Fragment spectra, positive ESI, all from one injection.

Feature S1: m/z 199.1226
80.0487	16	C5H6N+
81.0695	12	C6H9+
91.0535	23	C7H7+
95.0854	6	C7H11+
115.0538	11	C9H7+
121.0760	10	C7H9N2+
137.1317	14
183.0920	8
184.0986	7	C12H12N2+•
199.1225	100	C13H15N2+ (precursor)
Interpretation: Likely formula C13H14N2 ([M+H]+, ion C13H15N2+). Estimated probability 0.88. Eluted at 7.5 min.

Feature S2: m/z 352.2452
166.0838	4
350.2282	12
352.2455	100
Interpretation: Tentative composition C18H35NNaO4+. Eluted at 6.9 min.

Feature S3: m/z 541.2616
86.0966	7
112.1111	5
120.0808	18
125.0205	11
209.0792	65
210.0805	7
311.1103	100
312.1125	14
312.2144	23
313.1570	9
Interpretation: Small ions: 120.0808 C8H10N+, 112.1111 C7H14N+, 86.0966 C5H12N+. Often a marker: 120.0808 (phenylalanine immonium); isomers are possible. Eluted at 5.9 min.

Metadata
MS platform: impact II
Method: positive mode, impact II
Run type: blank
Title: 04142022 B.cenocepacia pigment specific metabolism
Keywords: Burkholderia cenocepacia, pyomelanin, biotransformation, methylthiolation, SCFM2
Repository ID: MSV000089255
